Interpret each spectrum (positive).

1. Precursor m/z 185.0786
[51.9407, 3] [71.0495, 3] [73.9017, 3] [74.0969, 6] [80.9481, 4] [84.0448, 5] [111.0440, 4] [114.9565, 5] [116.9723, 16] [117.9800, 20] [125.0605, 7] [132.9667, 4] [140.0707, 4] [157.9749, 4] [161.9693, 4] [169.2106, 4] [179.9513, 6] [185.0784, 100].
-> Small ions: 140.0707 C7H10NO2+, 111.0440 C6H7O2+, 71.0495 C4H7O+. No formula scored well. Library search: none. Retention 1.1 min.

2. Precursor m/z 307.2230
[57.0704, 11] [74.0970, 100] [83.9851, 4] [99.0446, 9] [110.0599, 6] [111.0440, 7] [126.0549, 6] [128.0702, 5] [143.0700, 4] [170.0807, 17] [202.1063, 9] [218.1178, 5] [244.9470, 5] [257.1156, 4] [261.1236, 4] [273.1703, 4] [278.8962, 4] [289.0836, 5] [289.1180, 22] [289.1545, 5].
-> Small ions: 99.0446 C5H7O2+, 74.0970 C4H12N+, 57.0704 C4H9+. No formula scored well. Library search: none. Retention 1.1 min.

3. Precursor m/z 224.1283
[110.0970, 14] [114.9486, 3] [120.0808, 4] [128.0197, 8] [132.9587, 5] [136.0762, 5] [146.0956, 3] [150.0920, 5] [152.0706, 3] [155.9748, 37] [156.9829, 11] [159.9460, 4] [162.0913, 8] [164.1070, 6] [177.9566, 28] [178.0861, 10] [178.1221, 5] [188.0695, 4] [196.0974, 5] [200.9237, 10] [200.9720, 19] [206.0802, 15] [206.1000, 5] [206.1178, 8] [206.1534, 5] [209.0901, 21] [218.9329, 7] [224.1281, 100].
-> Tentative composition C12H18NO3+. Retention 1.1 min.

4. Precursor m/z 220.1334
[60.0449, 2](C2H6NO+) [64.0163, 3] [72.9440, 1] [81.0412, 1] [82.0656, 3](C5H8N+) [84.0446, 2](C4H6NO+) [86.0592, 1] [88.0758, 2](C4H10NO+) [94.0654, 2](C6H8N+) [95.0608, 9] [96.0447, 1](C5H6NO+) [110.0600, 3](C6H8NO+) [111.0441, 3](C6H7O2+) [126.0546, 3](C6H8NO2+ loss of C7H10) [126.0642, 1] [128.0705, 7](C6H10NO2+ loss of C7H8) [132.1017, 1](C6H14NO2+ loss of C7H4) [146.0813, 2] [147.1038, 3](C10H13N+•) [154.1206, 2] [159.0920, 1] [170.0806, 4] [174.1269, 3] [176.1191, 7](C12H16O+•) [176.9524, 1] [202.1223, 4](C13H16NO+ loss of H2O) [203.0806, 2] [220.1328, 100](precursor).
-> The ion is C13H18NO2+. A better scan would help confirm this. (p = 0.94). Retention 1.1 min.
Structure candidates for C13H17NO2 [M+H]+, most likely first: alminoprofen, C=C(C)CNc1ccc(C(C)C(=O)O)cc1 (24%); none of these (76%)

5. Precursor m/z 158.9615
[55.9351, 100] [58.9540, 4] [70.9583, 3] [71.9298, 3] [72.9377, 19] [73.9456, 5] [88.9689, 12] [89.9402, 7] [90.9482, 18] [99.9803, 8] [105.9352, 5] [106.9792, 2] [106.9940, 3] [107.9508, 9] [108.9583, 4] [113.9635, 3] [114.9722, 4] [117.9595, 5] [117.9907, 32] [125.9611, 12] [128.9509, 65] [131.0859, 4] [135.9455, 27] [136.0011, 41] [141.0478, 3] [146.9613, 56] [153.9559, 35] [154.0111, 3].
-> Likely inorganic or metal-containing ion. (p = 0.80). Retention 1.1 min.

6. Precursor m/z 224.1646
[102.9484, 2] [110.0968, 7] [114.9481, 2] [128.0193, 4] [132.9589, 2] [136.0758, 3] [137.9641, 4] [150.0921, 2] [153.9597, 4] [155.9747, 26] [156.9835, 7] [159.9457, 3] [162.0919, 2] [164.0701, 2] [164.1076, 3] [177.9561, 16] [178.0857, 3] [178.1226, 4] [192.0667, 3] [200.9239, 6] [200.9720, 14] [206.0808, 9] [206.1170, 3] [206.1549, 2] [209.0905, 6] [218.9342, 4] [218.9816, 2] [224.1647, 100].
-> Tentative composition C13H22NO2+. A better scan would help confirm this. Retention 1.1 min.

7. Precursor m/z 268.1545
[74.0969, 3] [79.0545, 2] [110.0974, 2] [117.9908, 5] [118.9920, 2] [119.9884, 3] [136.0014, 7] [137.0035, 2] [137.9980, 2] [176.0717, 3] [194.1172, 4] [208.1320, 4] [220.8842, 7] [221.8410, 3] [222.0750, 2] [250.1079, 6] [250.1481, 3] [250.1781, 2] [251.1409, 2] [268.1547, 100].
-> The ion is C14H22NO4+. A better scan would help confirm this. Retention 1.1 min.

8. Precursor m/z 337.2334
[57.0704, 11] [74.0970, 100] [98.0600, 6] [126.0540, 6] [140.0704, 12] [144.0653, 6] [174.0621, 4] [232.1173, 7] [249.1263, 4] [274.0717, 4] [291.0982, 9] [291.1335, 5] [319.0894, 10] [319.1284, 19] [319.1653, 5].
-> Small ions: 98.0600 C5H8NO+, 74.0970 C4H12N+, 57.0704 C4H9+. Tentative formulas, best first: C15H33N2O6+ 0.17. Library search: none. Retention 1.1 min.

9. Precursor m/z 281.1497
[58.0029, 1] [68.0504, 1] [73.0469, 2] [77.0405, 1] [91.0581, 1] [93.0712, 1] [111.0556, 1] [123.0788, 1] [128.0193, 2] [136.0753, 2](C8H10NO+) [146.8117, 1] [161.0952, 1] [164.9201, 2] [174.9171, 1] [191.1199, 1] [193.0972, 2](C10H13N2O2+ loss of C4H8O2) [218.0838, 1] [219.1128, 1] [221.0918, 2] [221.1289, 3](C12H17N2O2+ loss of C2H4O2) [235.1091, 3](C12H15N2O3+ loss of C2H6O) [236.0903, 1] [245.1286, 44](C14H17N2O2+ loss of 2 H2O) [249.1231, 1] [263.1034, 6] [263.1382, 29] [266.9980, 4] [281.1495, 100](precursor).
-> The ion is C14H21N2O4+. A better scan would help confirm this. (p = 0.98). Retention 1.1 min.

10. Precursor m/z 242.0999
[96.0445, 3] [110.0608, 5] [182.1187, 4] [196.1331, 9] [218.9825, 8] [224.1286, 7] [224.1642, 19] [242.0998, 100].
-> The ion is C9H17NNaO5+. This ion alone may not settle the call. Retention 1.2 min.

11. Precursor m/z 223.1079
[91.0577, 5] [93.0703, 6](C7H9+) [95.0493, 4](C6H7O+) [100.0242, 4] [102.0222, 6] [120.0810, 39](C8H10N+) [128.0188, 5] [131.0859, 5](C10H11+ loss of CH4N2O3) [151.0868, 17](C8H11N2O+ loss of C3H4O2) [164.9200, 7] [177.0532, 5] [177.1028, 13](C10H13N2O+ loss of CH2O2) [177.9556, 8] [178.0875, 6](C10H12NO2+ loss of CH3NO) [179.0812, 24](C9H11N2O2+ loss of C2H4O) [191.1174, 4] [195.0781, 4] [195.1137, 7](C10H15N2O2+ loss of CO) [199.9254, 5] [199.9902, 7] [205.0615, 5] [205.0984, 18](C11H13N2O2+ loss of H2O) [205.1340, 5] [209.0117, 8] [219.7845, 15] [223.1079, 100](precursor).
-> Ion C11H15N2O3+, likely [M+H]+ of C11H14N2O3; structure open. (p = 0.71). Retention 1.2 min.

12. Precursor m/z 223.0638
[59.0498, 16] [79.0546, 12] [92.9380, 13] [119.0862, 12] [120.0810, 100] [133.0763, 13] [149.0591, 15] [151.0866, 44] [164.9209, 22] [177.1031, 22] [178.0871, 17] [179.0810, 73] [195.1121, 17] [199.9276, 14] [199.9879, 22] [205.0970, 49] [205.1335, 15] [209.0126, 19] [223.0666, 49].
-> Small ions: 133.0763 C8H9N2+, 120.0810 C8H10N+, 119.0862 C9H11+, 79.0546 C6H7+. Possible markers: 120.0810 (phenylalanine immonium). No formula scored well. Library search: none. Retention 1.2 min.

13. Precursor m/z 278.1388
[69.0721, 2] [74.0970, 2](C4H12N+) [82.0657, 2](C5H8N+) [83.0496, 7](C5H7O+) [85.0288, 5](C4H5O2+) [93.9515, 2] [100.0763, 3](C5H10NO+) [110.0604, 3](C6H8NO+) [111.0441, 7](C6H7O2+) [112.0763, 2](C6H10NO+) [118.0862, 6](C5H12NO2+) [126.0545, 2](C6H8NO2+) [128.0195, 2] [128.0712, 4](C6H10NO2+) [129.0546, 7](C6H9O3+) [146.0818, 2](C6H12NO3+) [163.0863, 8] [176.0695, 2] [192.9859, 3] [218.1198, 2] [219.0826, 5] [219.1083, 6] [232.0617, 2] [232.0963, 2] [232.1337, 3](C14H18NO2+ loss of CH2O2) [260.0955, 4] [260.1294, 6](C15H18NO3+ loss of H2O) [278.1390, 100](precursor).
-> The ion is C15H20NO4+. (p = 0.98). Retention 1.2 min.

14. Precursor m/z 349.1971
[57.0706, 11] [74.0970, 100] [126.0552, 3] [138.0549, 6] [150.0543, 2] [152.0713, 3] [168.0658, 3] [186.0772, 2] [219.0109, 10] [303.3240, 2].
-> Small ions: 138.0549 C7H8NO2+, 74.0970 C4H12N+. Tentative formulas, best first: C15H29N2O7+ 0.49. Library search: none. Retention 1.2 min.

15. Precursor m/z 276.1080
[60.0452, 4] [69.0342, 4] [72.0449, 2] [74.0972, 3] [81.0340, 3] [83.0495, 4] [84.0449, 11](C4H6NO+) [96.0451, 8](C5H6NO+) [97.0180, 2] [97.0651, 5](C6H9O+) [98.0605, 20](C5H8NO+) [99.0445, 6](C5H7O2+) [109.0290, 3] [125.0603, 3] [126.0554, 24](C6H8NO2+) [128.0195, 3] [138.0551, 100](C7H8NO2+) [144.0656, 25](C6H10NO3+) [168.0661, 11](C8H10NO3+) [186.0566, 2] [186.0758, 5](C8H12NO4+ loss of C3H6O3) [190.9877, 4] [198.1124, 9](C10H16NO3+ loss of CH2O4) [230.1389, 4] [232.1031, 2] [258.1483, 4].
-> [M+H-H2O]+ of C11H19NO8, probably N-Acetylmuramic Acid, CC(=O)NC1C(O)OC(CO)C(O)C1OC(C)C(=O)O. (p = 0.75). Retention 1.2 min.
Structure candidates, most likely first: N-Acetylmuramic Acid, CC(=O)NC1C(O)OC(CO)C(O)C1OC(C)C(=O)O as [M+H-H2O]+ (75%); CC(O)=NC1C2OCC(O2)C(O)C1OC(C)C(=O)O as [M+H]+ (13%); none of these (12%)

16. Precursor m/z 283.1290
[74.0971, 6](C4H12N+) [83.0495, 6](C5H7O+) [97.0760, 9](C5H9N2+) [111.0446, 6](C6H7O2+) [117.0698, 6](C9H9+) [147.0795, 6] [165.1027, 7](C9H13N2O+) [176.0711, 6](C10H10NO2+) [177.0896, 8] [191.0697, 7](C11H11O3+ loss of C2H8N2O2) [192.0654, 6](C10H10NO3+ loss of C3H9NO2) [194.0817, 7](C10H12NO3+ loss of C3H7NO2) [209.0931, 6](C10H13N2O3+ loss of C3H6O2) [215.0807, 10] [229.0965, 7] [233.0916, 15](C12H13N2O3+ loss of CH6O2) [237.0883, 9](C11H13N2O4+ loss of C2H6O) [237.1231, 8](C12H17N2O3+ loss of CH2O2) [238.0686, 6] [247.1073, 9] [251.1024, 11](C12H15N2O4+ loss of CH4O) [265.0853, 9] [265.1181, 31](C13H17N2O4+ loss of H2O) [265.1548, 8] [266.0668, 5] [266.1001, 11] [268.9773, 26] [283.1287, 100](precursor).
-> Ion C13H19N2O5+, likely [M+H]+ of C13H18N2O5; structure open. (p = 0.83). Retention 1.2 min.

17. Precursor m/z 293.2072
[57.0707, 11](C4H9+) [69.0341, 4](C4H5O+) [70.0294, 5](C3H4NO+) [74.0971, 100](C4H12N+) [97.0285, 5](C5H5O2+) [138.0562, 5](C7H8NO2+) [145.0649, 5](C10H9O+) [147.0799, 5](C10H11O+) [147.1174, 5](C11H15+) [159.0805, 6](C11H11O+) [160.1334, 6](C8H18NO2+) [190.1245, 5] [221.7477, 10] [230.0818, 6] [231.1136, 6] [247.1081, 6] [249.1234, 7] [257.0945, 5] [265.1192, 5] [275.1026, 22] [275.1412, 16].
-> Tentative composition C13H29N2O5+. This ion alone may not settle the call. (p = 0.73). Retention 1.3 min.

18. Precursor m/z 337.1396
[57.0705, 6](C4H9+) [74.0970, 50](C4H12N+) [136.0760, 8](C8H10NO+) [161.0589, 7] [202.0856, 6] [273.0876, 9](C14H13N2O4+ loss of C2H8O2) [273.1213, 7](C12H19NO6+•) [275.1357, 6] [291.0975, 11](C14H15N2O5+ loss of C2H6O) [291.1357, 6] [301.1187, 12](C16H17N2O4+ loss of 2 H2O) [319.0909, 18] [319.1282, 21] [320.1144, 8](C16H18NO6+ loss of NH3) [337.1392, 100](precursor).
-> Tentative composition C16H21N2O6+. (p = 0.81). Retention 1.3 min.

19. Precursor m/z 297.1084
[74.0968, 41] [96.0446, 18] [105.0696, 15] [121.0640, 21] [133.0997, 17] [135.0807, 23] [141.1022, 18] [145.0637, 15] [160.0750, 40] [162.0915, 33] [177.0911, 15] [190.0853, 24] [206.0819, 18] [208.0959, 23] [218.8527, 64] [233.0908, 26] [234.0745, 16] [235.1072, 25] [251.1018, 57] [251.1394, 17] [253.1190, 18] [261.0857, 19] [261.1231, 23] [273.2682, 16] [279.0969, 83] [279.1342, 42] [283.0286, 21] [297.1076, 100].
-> Ion C13H17N2O6+, likely [M+H]+ of C13H16N2O6; structure open. Retention 1.3 min.

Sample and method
Source given for the study: environmental samples
MS platform: Q Exactive
Study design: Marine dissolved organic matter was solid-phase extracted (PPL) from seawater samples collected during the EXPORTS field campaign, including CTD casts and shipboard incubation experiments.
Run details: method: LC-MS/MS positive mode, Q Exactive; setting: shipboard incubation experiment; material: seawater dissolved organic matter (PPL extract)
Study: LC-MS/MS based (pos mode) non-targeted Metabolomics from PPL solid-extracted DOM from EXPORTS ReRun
Keywords: dom, EXPORTS, Marine Metabolomics
